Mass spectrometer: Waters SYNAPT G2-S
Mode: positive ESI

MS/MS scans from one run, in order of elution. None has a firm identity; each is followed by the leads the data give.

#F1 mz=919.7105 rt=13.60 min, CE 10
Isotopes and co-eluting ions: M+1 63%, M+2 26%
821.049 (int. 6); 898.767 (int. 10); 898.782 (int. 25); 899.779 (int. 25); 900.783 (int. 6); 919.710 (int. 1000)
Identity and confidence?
Best ion formula, uncertain: C57H100KO6+. Another ion of the same compound would help confirm this.

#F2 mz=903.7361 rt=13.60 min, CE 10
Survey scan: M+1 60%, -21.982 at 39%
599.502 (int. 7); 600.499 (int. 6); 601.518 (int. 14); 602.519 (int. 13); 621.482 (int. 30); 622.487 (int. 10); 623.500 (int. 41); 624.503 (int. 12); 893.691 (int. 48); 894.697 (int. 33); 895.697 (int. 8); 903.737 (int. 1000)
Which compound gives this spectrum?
Best ion formula, uncertain: C57H100NaO6+.

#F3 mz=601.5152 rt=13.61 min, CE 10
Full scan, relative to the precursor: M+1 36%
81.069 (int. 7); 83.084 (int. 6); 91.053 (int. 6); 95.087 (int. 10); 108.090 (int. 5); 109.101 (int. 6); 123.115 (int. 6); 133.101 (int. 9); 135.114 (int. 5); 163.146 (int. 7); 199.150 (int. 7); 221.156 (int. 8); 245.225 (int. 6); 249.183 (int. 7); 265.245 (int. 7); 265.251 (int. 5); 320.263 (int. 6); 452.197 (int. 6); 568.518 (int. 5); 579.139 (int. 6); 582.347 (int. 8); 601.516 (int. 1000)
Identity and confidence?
Best ion formula, uncertain: C39H69O4+. This scan alone may not settle the call.

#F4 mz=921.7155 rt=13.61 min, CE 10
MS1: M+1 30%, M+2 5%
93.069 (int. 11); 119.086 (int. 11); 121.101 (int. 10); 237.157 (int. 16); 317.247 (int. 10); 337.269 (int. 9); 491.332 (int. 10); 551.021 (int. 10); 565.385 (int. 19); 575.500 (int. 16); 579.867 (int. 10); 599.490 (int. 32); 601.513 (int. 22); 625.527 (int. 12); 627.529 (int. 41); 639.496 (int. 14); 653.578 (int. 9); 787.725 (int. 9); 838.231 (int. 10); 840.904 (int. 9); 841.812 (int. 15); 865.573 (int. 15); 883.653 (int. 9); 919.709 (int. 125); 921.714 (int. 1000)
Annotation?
No formula scored well. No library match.

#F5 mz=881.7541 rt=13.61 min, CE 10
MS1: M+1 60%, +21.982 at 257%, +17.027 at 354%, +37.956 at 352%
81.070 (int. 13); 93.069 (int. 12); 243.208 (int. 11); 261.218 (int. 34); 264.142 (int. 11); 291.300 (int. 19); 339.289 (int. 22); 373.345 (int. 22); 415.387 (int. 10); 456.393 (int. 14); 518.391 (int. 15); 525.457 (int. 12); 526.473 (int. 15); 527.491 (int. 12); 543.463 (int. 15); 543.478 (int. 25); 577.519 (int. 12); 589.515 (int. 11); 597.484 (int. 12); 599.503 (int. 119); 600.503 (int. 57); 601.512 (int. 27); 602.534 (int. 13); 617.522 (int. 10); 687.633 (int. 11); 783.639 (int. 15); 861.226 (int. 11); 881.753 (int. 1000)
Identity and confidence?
C57H101O6+; most likely C57H100O6 as [M+H]+. No structure assigned. Likely class: Glycerolipids. Estimated probability 0.74.
Assigned peaks: 881.753 precursor; 599.503 C39H67O4+; 597.484 C39H65O4+; 589.515 C38H69O4+; 577.519 C37H69O4+; 543.478 C36H63O3+; 543.463 C32H63O6+; 526.473 C36H62O2+•; 518.391 C32H54O5+•; 456.393 C31H52O2+•; 373.345 C26H45O+; 339.289 C21H39O3+; 93.069 C7H9+; 81.070 C6H9+

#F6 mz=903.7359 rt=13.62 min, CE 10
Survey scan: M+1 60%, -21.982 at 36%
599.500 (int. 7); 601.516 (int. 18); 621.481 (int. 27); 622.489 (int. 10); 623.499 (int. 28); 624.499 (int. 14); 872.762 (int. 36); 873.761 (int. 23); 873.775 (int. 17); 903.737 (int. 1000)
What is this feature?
The ion is C57H100NaO6+. Likely class: Glycerolipids. This scan alone may not settle the call. Estimated probability 0.93.
Assigned peaks: 903.737 precursor; 622.489 C39H67NaO4+•; 621.481 C39H66NaO4+

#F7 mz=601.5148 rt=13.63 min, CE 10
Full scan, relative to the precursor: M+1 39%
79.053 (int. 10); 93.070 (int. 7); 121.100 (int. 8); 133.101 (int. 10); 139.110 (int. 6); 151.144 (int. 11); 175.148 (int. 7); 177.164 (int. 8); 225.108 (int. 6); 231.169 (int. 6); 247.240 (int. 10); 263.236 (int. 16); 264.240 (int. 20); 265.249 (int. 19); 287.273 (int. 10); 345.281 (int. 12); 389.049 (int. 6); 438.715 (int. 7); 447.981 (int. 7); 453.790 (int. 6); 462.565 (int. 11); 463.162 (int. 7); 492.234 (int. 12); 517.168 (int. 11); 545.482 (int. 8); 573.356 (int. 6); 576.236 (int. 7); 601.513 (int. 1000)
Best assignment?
Best ion formula, uncertain: C39H69O4+.

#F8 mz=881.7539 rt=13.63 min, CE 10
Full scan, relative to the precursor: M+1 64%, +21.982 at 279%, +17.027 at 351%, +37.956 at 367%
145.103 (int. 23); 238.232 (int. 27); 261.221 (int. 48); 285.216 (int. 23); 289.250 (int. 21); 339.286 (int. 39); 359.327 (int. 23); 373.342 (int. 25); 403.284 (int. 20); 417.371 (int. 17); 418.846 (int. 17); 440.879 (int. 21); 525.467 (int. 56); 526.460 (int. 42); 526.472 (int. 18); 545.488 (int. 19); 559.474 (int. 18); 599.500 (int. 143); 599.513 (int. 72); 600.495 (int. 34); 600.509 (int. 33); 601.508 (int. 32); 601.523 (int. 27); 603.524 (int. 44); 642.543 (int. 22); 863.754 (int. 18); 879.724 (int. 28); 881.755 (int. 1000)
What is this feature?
Best ion formula, uncertain: C57H101O6+.
